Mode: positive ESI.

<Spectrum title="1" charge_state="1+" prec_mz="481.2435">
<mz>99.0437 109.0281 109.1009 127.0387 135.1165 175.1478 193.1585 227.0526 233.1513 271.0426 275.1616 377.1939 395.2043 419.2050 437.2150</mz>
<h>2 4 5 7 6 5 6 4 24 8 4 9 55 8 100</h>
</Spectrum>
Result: Small ions: 135.1165 C10H15+, 127.0387 C6H7O3+. No confident formula. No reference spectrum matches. Observed at 10.3 min.

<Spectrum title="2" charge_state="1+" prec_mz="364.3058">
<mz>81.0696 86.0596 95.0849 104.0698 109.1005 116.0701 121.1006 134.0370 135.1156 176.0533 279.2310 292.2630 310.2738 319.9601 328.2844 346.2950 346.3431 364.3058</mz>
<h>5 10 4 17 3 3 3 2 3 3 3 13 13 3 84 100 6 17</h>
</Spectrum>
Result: Likely formula C19H41NO5 ([M+H]+, ion C19H42NO5+). (p = 0.97). Observed at 10.4 min.
Structure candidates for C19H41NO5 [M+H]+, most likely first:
- 1-amino-11,15-dimethylheptadeca-2,4,5,13,14-pentol, CCC(C)C(O)C(O)CC(C)CCCCCC(O)C(O)CC(O)CN 13%
- other 87%
Annotated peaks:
- 364.3058 = precursor
- 328.2844 = C19H38NO3+ loss of 2 H2O
- 310.2738 = C19H36NO2+ loss of 3 H2O
- 292.2630 = C19H34NO+ loss of H8O4
- 104.0698 = C4H10NO2+
- 95.0849 = C7H11+
- 86.0596 = C4H8NO+
- 81.0696 = C6H9+

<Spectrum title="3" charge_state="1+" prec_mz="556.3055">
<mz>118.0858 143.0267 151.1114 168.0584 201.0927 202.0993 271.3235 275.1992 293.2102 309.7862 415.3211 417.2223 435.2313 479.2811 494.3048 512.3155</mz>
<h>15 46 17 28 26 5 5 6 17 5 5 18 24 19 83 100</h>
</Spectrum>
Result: Small ions: 151.1114 C10H15O+, 118.0858 C5H12NO2+. No confident formula. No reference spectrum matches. Observed at 10.6 min.

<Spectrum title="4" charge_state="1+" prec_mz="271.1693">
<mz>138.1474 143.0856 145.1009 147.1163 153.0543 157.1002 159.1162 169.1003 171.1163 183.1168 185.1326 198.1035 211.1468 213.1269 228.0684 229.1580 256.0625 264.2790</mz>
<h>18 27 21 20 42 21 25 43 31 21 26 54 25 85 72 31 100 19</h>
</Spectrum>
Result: Ion formula probably C18H23O2+. (p = 0.50). Observed at 11.0 min.
Annotated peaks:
- 229.1580 = C16H21O+ loss of C2H2O
- 213.1269 = C15H17O+ loss of C3H6O
- 211.1468 = C16H19+ loss of C2H4O2
- 198.1035 = C14H14O+•
- 185.1326 = C14H17+ loss of C4H6O2
- 183.1168 = C14H15+ loss of C4H8O2
- 171.1163 = C13H15+ loss of C5H8O2
- 169.1003 = C13H13+ loss of C5H10O2
- 159.1162 = C12H15+ loss of C6H8O2
- 157.1002 = C12H13+ loss of C6H10O2
- 147.1163 = C11H15+ loss of C7H8O2
- 145.1009 = C11H13+ loss of C7H10O2
- 143.0856 = C11H11+ loss of C7H12O2

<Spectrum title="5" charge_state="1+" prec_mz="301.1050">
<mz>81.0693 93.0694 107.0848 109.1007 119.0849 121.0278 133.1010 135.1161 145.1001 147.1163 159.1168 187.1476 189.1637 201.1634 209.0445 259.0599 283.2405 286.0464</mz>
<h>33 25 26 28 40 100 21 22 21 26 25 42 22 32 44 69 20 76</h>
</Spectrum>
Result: Small ions: 147.1163 C11H15+, 135.1161 C10H15+, 133.1010 C10H13+, 119.0849 C9H11+, 109.1007 C8H13+, 107.0848 C8H11+, 93.0694 C7H9+, 81.0693 C6H9+. No confident formula. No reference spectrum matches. Observed at 10.1 min.

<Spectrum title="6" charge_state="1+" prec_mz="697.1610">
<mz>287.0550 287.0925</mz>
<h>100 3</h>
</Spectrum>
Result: Ion formula probably C30H33O19+. Observed at 9.8 min.

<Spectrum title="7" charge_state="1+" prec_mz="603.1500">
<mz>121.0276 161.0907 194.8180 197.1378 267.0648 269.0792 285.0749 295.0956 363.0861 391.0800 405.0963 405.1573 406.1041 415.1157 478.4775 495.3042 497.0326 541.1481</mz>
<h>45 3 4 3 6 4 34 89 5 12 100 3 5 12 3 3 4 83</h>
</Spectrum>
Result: Candidate ion formulas, none certain: C32H27O12+ (77% of fragment height). Top candidate: [M+H]+ of C32H26O12. Under C32H27O12+: fragments: 541.1481 C31H25O9+, 415.1157 C25H19O6+, 405.0963 C23H17O7+, 391.0800 C22H15O7+, 295.0956 C18H15O4+, 285.0749 C16H13O5+, 269.0792 C16H13O4+, 267.0648 C16H11O4+, 121.0276 C7H5O2+. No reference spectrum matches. Observed at 10.8 min.

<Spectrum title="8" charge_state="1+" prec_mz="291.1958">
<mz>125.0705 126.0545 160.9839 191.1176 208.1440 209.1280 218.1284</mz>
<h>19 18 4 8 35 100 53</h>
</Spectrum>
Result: No confident formula. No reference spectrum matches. Observed at 11.0 min.

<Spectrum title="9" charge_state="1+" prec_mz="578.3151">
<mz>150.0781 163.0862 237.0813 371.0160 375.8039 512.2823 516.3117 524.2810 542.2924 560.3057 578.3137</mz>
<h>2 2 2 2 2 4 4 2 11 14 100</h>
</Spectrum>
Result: Precursor loses 2 H2O to 542.2924, 3 H2O to 524.2810. No confident formula. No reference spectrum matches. Observed at 10.1 min.

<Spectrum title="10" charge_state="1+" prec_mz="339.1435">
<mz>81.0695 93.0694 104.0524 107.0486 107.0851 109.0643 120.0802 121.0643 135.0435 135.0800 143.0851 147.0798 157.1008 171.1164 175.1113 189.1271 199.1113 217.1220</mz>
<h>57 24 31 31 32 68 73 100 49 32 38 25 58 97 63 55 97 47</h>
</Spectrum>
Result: Small ions: 171.1164 C13H15+, 157.1008 C12H13+, 143.0851 C11H11+, 135.0800 C9H11O+, 121.0643 C8H9O+, 120.0802 C8H10N+, 109.0643 C7H9O+, 107.0851 C8H11+, 107.0486 C7H7O+, 93.0694 C7H9+, 81.0695 C6H9+. Candidate ion formulas, none certain: C17H23O7+ (90% of fragment height). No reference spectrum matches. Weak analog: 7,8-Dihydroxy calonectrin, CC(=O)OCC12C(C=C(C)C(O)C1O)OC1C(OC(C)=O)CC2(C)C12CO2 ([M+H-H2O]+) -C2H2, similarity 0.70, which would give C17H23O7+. Observed at 10.5 min.

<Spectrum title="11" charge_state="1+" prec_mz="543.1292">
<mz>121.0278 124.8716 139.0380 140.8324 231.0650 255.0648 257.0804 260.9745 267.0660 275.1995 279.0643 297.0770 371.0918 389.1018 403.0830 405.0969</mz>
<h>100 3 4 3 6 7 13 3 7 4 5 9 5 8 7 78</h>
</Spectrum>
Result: Ion formula probably C30H23O10+. (p = 0.83). Observed at 10.8 min.
Annotated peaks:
- 279.0643 = C17H11O4+
- 257.0804 = C15H13O4+
- 255.0648 = C15H11O4+
- 231.0650 = C13H11O4+
- 121.0278 = C7H5O2+

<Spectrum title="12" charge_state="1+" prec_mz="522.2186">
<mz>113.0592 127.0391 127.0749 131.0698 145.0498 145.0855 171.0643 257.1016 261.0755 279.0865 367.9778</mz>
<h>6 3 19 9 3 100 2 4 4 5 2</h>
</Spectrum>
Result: Ion formula probably C22H36NO13+. (p = 0.53). Observed at 9.8 min.
Annotated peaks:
- 257.1016 = C12H17O6+
- 145.0855 = C7H13O3+
- 131.0698 = C6H11O3+
- 127.0749 = C7H11O2+
- 113.0592 = C6H9O2+

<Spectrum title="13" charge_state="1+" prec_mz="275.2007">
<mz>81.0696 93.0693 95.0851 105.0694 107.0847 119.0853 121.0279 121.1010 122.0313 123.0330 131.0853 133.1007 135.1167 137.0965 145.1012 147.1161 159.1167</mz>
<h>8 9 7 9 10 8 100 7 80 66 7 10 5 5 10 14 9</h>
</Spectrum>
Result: The ion is C18H27O2+. Much of the strong signal is not assigned to this ion. Observed at 9.9 min.

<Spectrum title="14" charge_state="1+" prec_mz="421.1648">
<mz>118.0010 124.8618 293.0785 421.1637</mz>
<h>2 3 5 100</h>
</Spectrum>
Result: Ion formula probably C25H25O6+. Observed at 11.1 min.

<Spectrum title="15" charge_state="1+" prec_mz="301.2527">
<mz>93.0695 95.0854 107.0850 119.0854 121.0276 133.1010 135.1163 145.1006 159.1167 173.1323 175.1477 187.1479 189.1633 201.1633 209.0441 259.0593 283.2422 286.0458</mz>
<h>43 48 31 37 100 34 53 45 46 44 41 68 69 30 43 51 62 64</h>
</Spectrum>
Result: The ion is C21H33O+. (p = 0.99). Observed at 10.0 min.
Structure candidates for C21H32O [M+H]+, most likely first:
- Allylestrenol, C=CCC1(O)CCC2C3CCC4=CCCCC4C3CCC21C 23%
- henicosa-6,9,12,15,18-pentaen-2-one, CCC=CCC=CCC=CCC=CCC=CCCCC(C)=O 13%
- henicosa-3,6,8,12,15,18-hexaen-10-ol, CCC=CCC=CC=CC(O)CC=CCC=CCC=CCC 4%
- other 60%
Annotated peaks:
- 201.1633 = C15H21+ loss of C6H12O
- 189.1633 = C14H21+ loss of C7H12O
- 187.1479 = C14H19+ loss of C7H14O
- 175.1477 = C13H19+ loss of C8H14O
- 173.1323 = C13H17+ loss of C8H16O
- 159.1167 = C12H15+ loss of C9H18O
- 145.1006 = C11H13+ loss of C10H20O
- 135.1163 = C10H15+ loss of C11H18O
- 133.1010 = C10H13+ loss of C11H20O
- 119.0854 = C9H11+ loss of C12H22O
- 107.0850 = C8H11+ loss of C13H22O
- 95.0854 = C7H11+
- 93.0695 = C7H9+

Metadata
Sample origin: Sorghum bicolor
Instrument: Orbitrap Fusion
Study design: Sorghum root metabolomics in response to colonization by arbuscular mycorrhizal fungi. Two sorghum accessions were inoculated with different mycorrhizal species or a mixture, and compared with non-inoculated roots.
Material: root
Method: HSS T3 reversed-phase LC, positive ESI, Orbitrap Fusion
Strain: accession PI56
Study: Sorghum Root Metabolomics
